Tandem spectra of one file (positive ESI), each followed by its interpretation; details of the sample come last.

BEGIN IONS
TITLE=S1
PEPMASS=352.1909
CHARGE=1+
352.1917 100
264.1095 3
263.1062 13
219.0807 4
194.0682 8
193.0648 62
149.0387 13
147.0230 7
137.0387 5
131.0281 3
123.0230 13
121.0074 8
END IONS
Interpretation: Tentative formulas, best first: C22H26NO3+ (score 0.76, explains 74%). The first would be C22H25NO3 as [M+H]+. Under C22H26NO3+: assigned ions: 263.1062 C18H15O2+, 219.0807 C16H11O+, 193.0648 C14H9O+. Eluted at 2.2 min.

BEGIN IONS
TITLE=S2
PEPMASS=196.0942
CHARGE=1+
196.0945 44 precursor
190.9631 3
184.9590 4
177.1008 4
175.9555 5
175.0437 3
173.0125 3
172.9525 8
168.0545 13
151.0967 4
149.1074 3
149.0122 6
146.0407 4
139.0514 4
138.0661 13
136.1119 7
133.0859 21
126.9722 2
126.0439 3
107.0701 5 C4H11O3+ (loss of C4H4NNa)
102.9701 3
90.0630 8
89.0597 100 C4H9O2+
86.0965 7 C5H12N+
84.9597 13
84.0809 4
70.0654 3
56.9652 8
END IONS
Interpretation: Ion C8H15NNaO3+, likely [M+Na]+ of C8H15NO3; structure open. Another ion of the same compound would help confirm this. Eluted at 2.0 min.

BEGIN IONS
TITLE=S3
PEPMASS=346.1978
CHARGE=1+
275.1100 2
215.1028 17 C9H15N2O4+
201.1232 9 C9H17N2O3+
188.1113 4
187.1076 100 C8H15N2O3+
170.0812 3
169.0972 6 C8H13N2O2+
142.0862 11 C7H12NO2+
141.1021 3
132.1019 9 C6H14NO2+
127.0864 11 C6H11N2O+
88.0392 3
86.0965 20 C5H12N+
72.0810 26 C4H10N+
END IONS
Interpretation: [M+H]+ of C15H27N3O6; a weak lead is Asp-Val-Leu, CC(C)CC(NC(=O)C(NC(=O)C(N)CC(=O)O)C(C)C)C(=O)O or something close to it. Eluted at 2.0 min.
Candidates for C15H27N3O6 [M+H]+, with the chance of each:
  20% Asp-Val-Leu, CC(C)CC(NC(=O)C(NC(=O)C(N)CC(=O)O)C(C)C)C(=O)O
  12% Asp-Val-Ile, CCC(C)C(NC(=O)C(NC(=O)C(N)CC(=O)O)C(C)C)C(=O)O
  68% other

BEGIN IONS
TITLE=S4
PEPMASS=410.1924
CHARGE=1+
365.1483 32 C18H23NO7+•
354.8757 4
336.8629 3
321.1221 4
305.1572 2
297.1079 11 C13H17N2O6+
277.1541 9 C15H21N2O3+
277.0960 5 C17H13N2O2+
251.0811 4
250.1635 3
249.1596 44 C14H21N2O2+
233.0694 7
207.0540 4
201.1241 2
137.0793 3
136.0757 100 C8H10NO+
86.0965 49 C5H12N+
72.0813 2
70.0654 3
END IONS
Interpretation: Ion C19H28N3O7+, likely [M+H]+ of C19H27N3O7; structure open. Eluted at 2.1 min.
Candidates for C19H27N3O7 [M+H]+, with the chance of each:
  13% Leu-Tyr-Asp, CC(C)CC(N)C(=O)NC(Cc1ccc(O)cc1)C(=O)NC(CC(=O)O)C(=O)O
  4% Tyr-Leu-Asp, CC(C)CC(NC(=O)C(N)Cc1ccc(O)cc1)C(=O)NC(CC(=O)O)C(=O)O
  83% other

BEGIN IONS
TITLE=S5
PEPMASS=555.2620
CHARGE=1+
555.2622 100 precursor
394.2128 4
393.2094 45 C16H34NaO9+
138.0551 1
END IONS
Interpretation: Ion C22H44NaO14+, likely [M+Na]+ of C22H44O14; structure open. Eluted at 2.3 min.
Candidates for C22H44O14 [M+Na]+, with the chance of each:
  18% OCCOCCOCCOCCOCCOCCOCCOCCOC1OC(CO)C(O)C(O)C1O (in silico)
  82% other

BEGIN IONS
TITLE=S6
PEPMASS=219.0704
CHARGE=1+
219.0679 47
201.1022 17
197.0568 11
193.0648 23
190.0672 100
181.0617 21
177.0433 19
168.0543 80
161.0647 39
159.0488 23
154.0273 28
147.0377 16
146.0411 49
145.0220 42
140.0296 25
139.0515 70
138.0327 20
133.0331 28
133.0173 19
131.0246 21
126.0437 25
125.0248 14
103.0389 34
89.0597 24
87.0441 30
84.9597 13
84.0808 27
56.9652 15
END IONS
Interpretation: Mass differences fit C2H4O2 to 159.0488. By mass alone: 103.0389 C4H7O3+, 89.0597 C4H9O2+, 87.0441 C4H7O2+. Commonly read as 89.0597 (polyethylene glycol unit), though other structures fit. Eluted at 2.5 min.

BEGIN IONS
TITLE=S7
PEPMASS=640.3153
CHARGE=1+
640.3151 100 precursor
542.2520 1
438.2401 2
437.2357 35 C18H38NaO10+
204.0871 3 C8H14NO5+
186.0759 2 C8H12NO4+
168.0657 3 C8H10NO3+
144.0656 2 C6H10NO3+
138.0550 11 C7H8NO2+
133.0860 4
126.0548 3 C6H8NO2+
116.0709 1
90.0629 2
89.0598 8 C4H9O2+
85.0284 1 C4H5O2+
83.0491 1
75.0445 3 C3H7O2+
70.0654 2 C4H8N+
END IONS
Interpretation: Ion C26H51NNaO15+, likely [M+Na]+ of C26H51NO15; structure open. Another ion of the same compound would help confirm this. Eluted at 2.5 min.

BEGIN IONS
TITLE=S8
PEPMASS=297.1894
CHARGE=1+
297.1907 2 precursor
250.9387 6
232.9281 9
204.9329 3
177.1124 5 C8H17O4+
170.0606 2
147.1015 14 C7H15O3+ (*CCOCCOCCOC)
133.0858 37
131.0700 2
120.0807 3
104.0529 2
103.0753 89 C5H11O2+ (*CCOCCOC)
103.0389 4 C4H7O3+
89.0597 78 C4H9O2+
87.0441 26 C4H7O2+
86.0964 2
84.9595 3
72.0810 3
70.0655 3
59.0495 100 C3H7O+
END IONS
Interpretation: Likely hexaethylene glycol monomethyl ether, COCCOCCOCCOCCOCCOCCO (C13H28O7, [M+H]+). Eluted at 2.4 min.
Candidates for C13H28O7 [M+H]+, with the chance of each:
  72% hexaethylene glycol monomethyl ether, COCCOCCOCCOCCOCCOCCO
  28% other

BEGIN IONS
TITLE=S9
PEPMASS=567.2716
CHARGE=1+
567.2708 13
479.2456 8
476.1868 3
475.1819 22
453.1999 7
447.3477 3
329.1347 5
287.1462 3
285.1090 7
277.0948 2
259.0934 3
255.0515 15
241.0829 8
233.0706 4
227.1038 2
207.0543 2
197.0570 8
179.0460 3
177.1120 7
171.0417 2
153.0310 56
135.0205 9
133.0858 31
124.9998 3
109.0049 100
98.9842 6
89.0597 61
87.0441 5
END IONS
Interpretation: By mass alone: 89.0597 C4H9O2+. Commonly read as 89.0597 (polyethylene glycol unit), though other structures fit. Eluted at 2.6 min.

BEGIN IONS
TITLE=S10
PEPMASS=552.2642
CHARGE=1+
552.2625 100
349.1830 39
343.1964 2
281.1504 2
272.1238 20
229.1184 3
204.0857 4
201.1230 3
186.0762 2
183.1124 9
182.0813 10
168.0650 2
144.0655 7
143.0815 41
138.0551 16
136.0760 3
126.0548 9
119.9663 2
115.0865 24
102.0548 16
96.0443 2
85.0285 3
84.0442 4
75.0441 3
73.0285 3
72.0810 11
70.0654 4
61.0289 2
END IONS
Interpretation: By mass alone: 144.0655 C6H10NO3+, 143.0815 C6H11N2O2+, 138.0551 C7H8NO2+, 136.0760 C8H10NO+, 126.0548 C6H8NO2+, 115.0865 C5H11N2O+, 102.0548 C4H8NO2+, 96.0443 C5H6NO+, 85.0285 C4H5O2+, 84.0442 C4H6NO+, 75.0441 C3H7O2+, 73.0285 C3H5O2+, 72.0810 C4H10N+, 70.0654 C4H8N+, 61.0289 C2H5O2+. Eluted at 2.0 min.

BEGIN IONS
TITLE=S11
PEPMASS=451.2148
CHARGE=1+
451.2150 100 precursor
414.8644 3
392.1971 1
391.1941 13 C16H32NaO9+ (loss of C2H4O2)
347.1671 3 C14H28NaO8+
306.1584 2
305.1562 60 C12H26NaO7+
173.0784 28 C6H14NaO4+
138.0549 3
86.0964 4
85.0283 4 C4H5O2+
84.0808 1
75.0443 1
72.0810 4
70.0653 5
61.0288 1
END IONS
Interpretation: Ion C18H36NaO11+, likely [M+Na]+ of C18H36O11; structure open. Eluted at 2.3 min.

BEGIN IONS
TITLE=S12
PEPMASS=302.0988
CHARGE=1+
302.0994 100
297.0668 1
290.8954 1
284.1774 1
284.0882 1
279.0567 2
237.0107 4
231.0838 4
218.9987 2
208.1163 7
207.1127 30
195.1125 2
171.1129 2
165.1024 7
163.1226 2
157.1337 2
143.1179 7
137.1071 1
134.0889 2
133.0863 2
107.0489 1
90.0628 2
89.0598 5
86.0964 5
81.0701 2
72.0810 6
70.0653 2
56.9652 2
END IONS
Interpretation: Ion formula probably C14H17NNaO5+. Another ion of the same compound would help confirm this. Eluted at 2.0 min.

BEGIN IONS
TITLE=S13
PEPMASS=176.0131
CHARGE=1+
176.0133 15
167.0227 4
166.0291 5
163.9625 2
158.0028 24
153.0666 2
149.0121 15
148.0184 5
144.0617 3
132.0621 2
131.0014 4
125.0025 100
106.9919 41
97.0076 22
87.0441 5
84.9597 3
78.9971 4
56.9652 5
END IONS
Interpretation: Likely calcium adduct ion: CaC6H6N3O+. Eluted at 2.5 min.

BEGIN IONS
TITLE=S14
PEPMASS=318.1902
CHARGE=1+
318.1904 100 precursor
259.1172 23 C12H19O6+ (loss of C3H9N)
241.1071 3 C12H17O5+ (loss of C3H11NO)
176.0999 3
175.0964 74 C8H15O4+
173.1282 6
159.1128 6
157.0859 40 C8H13O3+
144.1018 6 C7H14NO2+
139.0753 13 C8H11O2+
129.0910 5 C7H13O2+
124.1200 3
123.1167 3 C9H15+
121.0647 2
111.0804 17 C7H11O+
103.0945 9
102.0913 22 C5H12NO+
95.0854 3
93.0698 2
86.0964 3 C5H12N+
85.0284 69 C4H5O2+
83.0856 21 C6H11+
81.0699 2
79.0543 2
72.0810 3
69.0701 2
60.0812 24 C3H10N+
55.0547 3 C4H7+
END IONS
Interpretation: A weak lead: CAR 8:1;O2, C15H27NO6, [M+H]+. Eluted at 2.2 min.

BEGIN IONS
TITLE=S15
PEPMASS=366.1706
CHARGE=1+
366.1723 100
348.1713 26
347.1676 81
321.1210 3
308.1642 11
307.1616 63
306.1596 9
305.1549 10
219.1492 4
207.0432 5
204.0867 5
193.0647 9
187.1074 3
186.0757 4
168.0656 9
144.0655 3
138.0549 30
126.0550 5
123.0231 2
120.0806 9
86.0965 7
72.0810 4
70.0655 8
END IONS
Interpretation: By mass alone: 168.0656 C8H10NO3+, 138.0549 C7H8NO2+, 126.0550 C6H8NO2+, 120.0806 C8H10N+, 86.0965 C5H12N+, 72.0810 C4H10N+, 70.0655 C4H8N+. Eluted at 2.0 min.

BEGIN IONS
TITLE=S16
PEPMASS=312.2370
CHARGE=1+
294.9197 6
288.9280 20
265.2511 7
259.0121 6
253.1427 13
246.0767 7
241.0012 15
133.0859 13
121.1011 14
120.0808 11
116.0707 11
109.1014 15 C8H13+
107.0855 7 C8H11+
97.0647 7 C6H9O+
95.0855 14 C7H11+
93.0697 7 C7H9+
89.0597 37 C4H9O2+
87.0441 15 C4H7O2+
86.0964 38
85.0284 100 C4H5O2+
83.0856 15 C6H11+
81.0700 18 C6H9+
79.0542 6 C6H7+
71.0856 7 C5H11+
70.0653 42
69.0703 18 C5H9+
67.0546 6 C5H7+
60.0813 13
END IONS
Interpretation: Ion formula probably C14H34NO6+. The call may need more than this one scan. Eluted at 2.6 min.

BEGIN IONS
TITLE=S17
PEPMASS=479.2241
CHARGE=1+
479.2242 28 precursor
461.2150 3
447.3459 5
329.1353 5 C12H26O8P+
303.1206 2
302.0770 3
301.0718 3
285.1080 9
259.0935 4 C8H20O7P+
241.0834 9 C8H18O6P+
215.0680 4
197.0569 11 C6H14O5P+
177.1120 3
153.0311 67 C4H10O4P+
138.0549 3
135.0206 8 C4H8O3P+
133.0859 18
124.9999 3
109.0048 100 C2H6O3P+
98.9840 3
89.0597 44 C4H9O2+
87.0440 3
86.0964 4
84.0811 2
72.0810 3
70.0654 6
END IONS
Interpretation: Ion C18H40O12P+, likely [M+H]+ of C18H39O12P; structure open. Eluted at 2.3 min.
Candidates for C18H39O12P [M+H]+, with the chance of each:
  16% O=P(O)(O)CCOCCOCCOCCOCCOCCOCCOCCOCCO (in silico)
  10% tris[2-[2-(2-hydroxyethoxy)ethoxy]ethyl] phosphite, OCCOCCOCCOP(OCCOCCOCCO)OCCOCCOCCO
  74% other

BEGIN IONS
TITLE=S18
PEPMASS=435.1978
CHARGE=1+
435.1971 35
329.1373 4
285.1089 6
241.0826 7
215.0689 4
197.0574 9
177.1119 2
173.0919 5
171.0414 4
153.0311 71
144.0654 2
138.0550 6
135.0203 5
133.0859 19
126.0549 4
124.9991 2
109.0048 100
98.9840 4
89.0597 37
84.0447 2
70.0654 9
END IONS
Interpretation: By mass alone: 138.0550 C7H8NO2+, 89.0597 C4H9O2+, 70.0654 C4H8N+. Commonly read as 89.0597 (polyethylene glycol unit), though other structures fit. Eluted at 2.0 min.

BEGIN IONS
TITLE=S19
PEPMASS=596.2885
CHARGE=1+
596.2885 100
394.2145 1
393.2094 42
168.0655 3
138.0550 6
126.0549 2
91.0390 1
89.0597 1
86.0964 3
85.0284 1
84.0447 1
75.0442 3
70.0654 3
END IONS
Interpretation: Mass differences fit C8H13NO5 to 393.2094. By mass alone: 168.0655 C8H10NO3+, 138.0550 C7H8NO2+, 126.0549 C6H8NO2+, 86.0964 C5H12N+, 75.0442 C3H7O2+, 70.0654 C4H8N+. Eluted at 2.4 min.

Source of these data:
Species: Homo sapiens
MS platform: Q Exactive
Study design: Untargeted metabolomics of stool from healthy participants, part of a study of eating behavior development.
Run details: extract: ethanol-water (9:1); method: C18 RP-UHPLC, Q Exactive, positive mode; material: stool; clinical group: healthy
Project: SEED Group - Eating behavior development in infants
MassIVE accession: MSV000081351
